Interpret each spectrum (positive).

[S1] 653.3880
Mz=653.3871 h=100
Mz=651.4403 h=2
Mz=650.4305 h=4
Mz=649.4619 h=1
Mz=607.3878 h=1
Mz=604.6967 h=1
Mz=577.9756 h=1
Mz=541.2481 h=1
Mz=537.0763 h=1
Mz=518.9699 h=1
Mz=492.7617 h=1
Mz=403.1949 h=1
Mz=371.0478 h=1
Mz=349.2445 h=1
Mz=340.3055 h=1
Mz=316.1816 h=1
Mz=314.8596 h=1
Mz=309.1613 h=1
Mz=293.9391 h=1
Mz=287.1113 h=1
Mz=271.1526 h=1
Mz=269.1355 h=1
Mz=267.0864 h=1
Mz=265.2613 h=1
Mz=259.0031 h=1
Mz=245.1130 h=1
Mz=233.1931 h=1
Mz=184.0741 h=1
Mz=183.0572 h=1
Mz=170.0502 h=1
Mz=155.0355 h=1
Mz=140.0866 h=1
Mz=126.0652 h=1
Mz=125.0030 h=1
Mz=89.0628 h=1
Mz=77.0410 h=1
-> Mass differences fit CH2O2 to 607.3878. No formula scored well. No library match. tR 9.3 min.

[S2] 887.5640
Mz=885.5178 h=11
Mz=843.9848 h=16
Mz=809.0764 h=11
Mz=790.5375 h=10 assignment=C42H79O11P+•
Mz=782.5940 h=9
Mz=763.6147 h=10 assignment=C46H83O8+ (CHO5P lost)
Mz=745.4376 h=8 assignment=C38H66O12P+ (C9H18O lost)
Mz=704.4913 h=9
Mz=629.5491 h=20
Mz=628.5425 h=15
Mz=627.5367 h=100 assignment=C41H71O4+
Mz=624.5118 h=8
Mz=576.5022 h=8
Mz=552.2659 h=9
Mz=478.3381 h=13
Mz=422.2888 h=10
Mz=416.9997 h=8
Mz=342.3169 h=12
Mz=341.3124 h=18
Mz=301.9950 h=9
Mz=299.9869 h=11
Mz=283.2630 h=9
Mz=283.0229 h=11 assignment=C8H12O9P+
Mz=274.9809 h=8 assignment=C5H8O11P+
Mz=255.1246 h=10 assignment=C13H19O5+
Mz=250.9058 h=8
Mz=244.1252 h=9
Mz=224.9399 h=9
Mz=203.1814 h=23 assignment=C15H23+
Mz=198.9909 h=9
Mz=163.1507 h=11
Mz=157.1009 h=12
Mz=119.0868 h=8 assignment=C9H11+
Mz=117.0719 h=10
Mz=86.0961 h=9
Mz=77.0420 h=9
-> Probably PI 38:4, C47H83O13P, as [M+H]+. (p = 0.75). tR 9.5 min.

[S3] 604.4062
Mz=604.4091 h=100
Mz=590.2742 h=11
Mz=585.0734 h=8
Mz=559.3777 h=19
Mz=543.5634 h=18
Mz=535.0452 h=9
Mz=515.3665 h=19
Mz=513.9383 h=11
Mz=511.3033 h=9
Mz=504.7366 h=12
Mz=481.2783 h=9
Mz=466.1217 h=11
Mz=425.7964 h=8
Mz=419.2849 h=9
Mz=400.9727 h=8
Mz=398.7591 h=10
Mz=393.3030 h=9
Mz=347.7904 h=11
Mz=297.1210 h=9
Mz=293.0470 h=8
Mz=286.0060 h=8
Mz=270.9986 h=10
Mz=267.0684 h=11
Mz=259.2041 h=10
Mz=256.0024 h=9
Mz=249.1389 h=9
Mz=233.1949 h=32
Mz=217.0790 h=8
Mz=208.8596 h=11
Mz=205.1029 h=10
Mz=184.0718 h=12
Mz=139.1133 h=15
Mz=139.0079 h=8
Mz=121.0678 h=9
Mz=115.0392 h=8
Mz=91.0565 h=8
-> No formula scored well. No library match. tR 9.3 min.

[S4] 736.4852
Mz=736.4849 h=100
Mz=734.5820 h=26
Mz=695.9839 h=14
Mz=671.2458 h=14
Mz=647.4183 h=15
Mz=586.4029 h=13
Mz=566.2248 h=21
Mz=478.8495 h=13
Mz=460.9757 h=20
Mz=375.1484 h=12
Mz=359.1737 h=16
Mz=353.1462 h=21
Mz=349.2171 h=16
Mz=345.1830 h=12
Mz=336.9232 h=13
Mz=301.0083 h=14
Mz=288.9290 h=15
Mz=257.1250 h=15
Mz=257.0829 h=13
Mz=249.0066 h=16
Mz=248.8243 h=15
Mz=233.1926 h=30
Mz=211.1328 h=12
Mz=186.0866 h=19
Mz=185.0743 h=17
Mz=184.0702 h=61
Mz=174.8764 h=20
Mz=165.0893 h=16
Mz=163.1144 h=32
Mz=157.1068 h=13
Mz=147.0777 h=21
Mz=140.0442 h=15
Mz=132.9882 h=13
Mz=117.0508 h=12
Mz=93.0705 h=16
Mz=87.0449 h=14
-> No formula scored well. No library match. tR 9.2 min.

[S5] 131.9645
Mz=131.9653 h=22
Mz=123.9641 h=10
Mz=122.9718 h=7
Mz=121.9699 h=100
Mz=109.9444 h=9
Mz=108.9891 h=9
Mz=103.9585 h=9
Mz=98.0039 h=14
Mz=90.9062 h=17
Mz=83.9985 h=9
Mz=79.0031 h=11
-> Reads as inorganic or metal-containing ion. (p = 0.80). tR 9.5 min.

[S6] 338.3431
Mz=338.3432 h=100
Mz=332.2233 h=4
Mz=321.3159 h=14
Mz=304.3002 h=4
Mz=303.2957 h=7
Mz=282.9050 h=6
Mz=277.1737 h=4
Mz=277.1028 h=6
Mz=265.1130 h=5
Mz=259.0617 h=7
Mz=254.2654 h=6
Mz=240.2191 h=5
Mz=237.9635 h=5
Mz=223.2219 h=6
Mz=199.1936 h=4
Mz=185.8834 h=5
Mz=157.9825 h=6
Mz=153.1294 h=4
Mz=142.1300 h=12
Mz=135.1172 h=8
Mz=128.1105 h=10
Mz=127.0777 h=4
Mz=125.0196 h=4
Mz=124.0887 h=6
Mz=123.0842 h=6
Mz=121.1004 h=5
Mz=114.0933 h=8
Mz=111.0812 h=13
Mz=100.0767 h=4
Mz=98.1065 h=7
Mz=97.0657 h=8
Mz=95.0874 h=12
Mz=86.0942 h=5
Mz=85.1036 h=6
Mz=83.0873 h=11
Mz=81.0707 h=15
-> The ion is C22H44NO+. This scan alone may not settle the call. tR 9.2 min.

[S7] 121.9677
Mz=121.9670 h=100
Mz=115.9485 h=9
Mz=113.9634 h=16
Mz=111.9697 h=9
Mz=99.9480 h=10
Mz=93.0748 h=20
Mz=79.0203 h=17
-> Reads as inorganic or metal-containing ion. (p = 0.65). tR 9.5 min.

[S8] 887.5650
Mz=856.5306 h=8
Mz=843.9806 h=13
Mz=708.8209 h=7
Mz=667.2138 h=9
Mz=631.5757 h=8
Mz=630.5223 h=8
Mz=629.5372 h=8 assignment=C37H73O7+
Mz=628.5403 h=47
Mz=627.5357 h=100 assignment=C41H71O4+
Mz=584.3444 h=7
Mz=576.2781 h=8
Mz=574.6005 h=8
Mz=543.0196 h=10
Mz=524.3165 h=10
Mz=507.6008 h=7
Mz=467.3486 h=7
Mz=465.0742 h=9
Mz=416.9301 h=7
Mz=384.8981 h=12
Mz=361.2766 h=13 assignment=C23H37O3+
Mz=342.3045 h=7
Mz=341.3431 h=7 assignment=C22H45O2+
Mz=341.3041 h=16
Mz=340.2995 h=7
Mz=323.1556 h=13
Mz=284.0736 h=7
Mz=270.2338 h=12
Mz=254.8188 h=8
Mz=200.0745 h=7
Mz=184.0718 h=8
Mz=157.0221 h=7
Mz=129.0734 h=9
Mz=119.0856 h=8 assignment=C9H11+
Mz=115.0753 h=7 assignment=C6H11O2+
Mz=95.0873 h=7
Mz=93.0718 h=7
-> Probably PI 38:4, C47H83O13P, as [M+H]+. (p = 0.75). tR 9.4 min.

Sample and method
MS platform: maXis 4G
Study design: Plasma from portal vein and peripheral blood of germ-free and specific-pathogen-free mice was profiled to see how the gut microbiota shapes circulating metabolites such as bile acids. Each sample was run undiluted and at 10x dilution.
Run type: blank
Data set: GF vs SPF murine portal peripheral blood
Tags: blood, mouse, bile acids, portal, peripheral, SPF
